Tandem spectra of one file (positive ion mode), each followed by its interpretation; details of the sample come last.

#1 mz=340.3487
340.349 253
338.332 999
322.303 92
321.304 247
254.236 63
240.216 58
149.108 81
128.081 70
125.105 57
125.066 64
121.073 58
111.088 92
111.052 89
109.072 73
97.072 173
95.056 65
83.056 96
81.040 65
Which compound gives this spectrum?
Small ions: 128.081 C5H10N3O+. No formula scored well. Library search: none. RT = 526 s

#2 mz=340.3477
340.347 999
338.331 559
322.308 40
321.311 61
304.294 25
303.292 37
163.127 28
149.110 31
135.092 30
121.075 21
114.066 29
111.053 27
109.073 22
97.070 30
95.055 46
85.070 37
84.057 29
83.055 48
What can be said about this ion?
Small ions: 135.092 C8H11N2+, 114.066 C4H8N3O+. No formula scored well. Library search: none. RT = 528 s

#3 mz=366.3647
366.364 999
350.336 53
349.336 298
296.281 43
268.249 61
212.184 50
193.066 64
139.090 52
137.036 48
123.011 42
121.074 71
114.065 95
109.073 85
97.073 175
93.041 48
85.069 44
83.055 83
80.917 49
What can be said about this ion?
Losses from the precursor: NH3 to 349.336. No formula scored well. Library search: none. RT = 528 s

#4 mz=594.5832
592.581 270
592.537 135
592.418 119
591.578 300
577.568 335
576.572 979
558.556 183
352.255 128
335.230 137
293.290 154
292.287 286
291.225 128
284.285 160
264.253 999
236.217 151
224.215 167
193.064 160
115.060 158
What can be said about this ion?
Tentative composition C38H76NO3+. Much of the strong signal is not assigned to this ion. RT = 530 s

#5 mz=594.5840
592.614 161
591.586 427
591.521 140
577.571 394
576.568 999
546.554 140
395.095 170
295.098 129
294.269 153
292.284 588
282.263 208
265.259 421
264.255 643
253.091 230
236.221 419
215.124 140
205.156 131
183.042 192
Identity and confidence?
Tentative composition C38H76NO3+. Much of the strong signal is not assigned to this ion. RT = 532 s

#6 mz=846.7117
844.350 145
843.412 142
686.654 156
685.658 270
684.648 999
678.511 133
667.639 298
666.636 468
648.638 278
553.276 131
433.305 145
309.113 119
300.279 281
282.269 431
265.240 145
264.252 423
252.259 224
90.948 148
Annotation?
Tentative composition C48H96NO10+. This scan alone may not settle the call. RT = 535 s

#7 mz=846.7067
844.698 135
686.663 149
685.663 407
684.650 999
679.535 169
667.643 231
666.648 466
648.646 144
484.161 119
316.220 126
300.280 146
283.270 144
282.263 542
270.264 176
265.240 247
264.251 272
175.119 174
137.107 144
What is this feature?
Tentative composition C48H96NO10+. RT = 537 s

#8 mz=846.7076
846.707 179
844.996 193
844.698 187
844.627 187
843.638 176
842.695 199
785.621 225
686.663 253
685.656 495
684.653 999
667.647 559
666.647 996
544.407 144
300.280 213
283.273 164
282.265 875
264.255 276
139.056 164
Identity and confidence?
Likely formula C48H95NO10 ([M+H]+, ion C48H96NO10+). RT = 538 s

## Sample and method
Instrument: maXis
Run type: blank
Project: 20200205 FecalKit LCMS Evaluation
Tags: fecal, swabs
Accession: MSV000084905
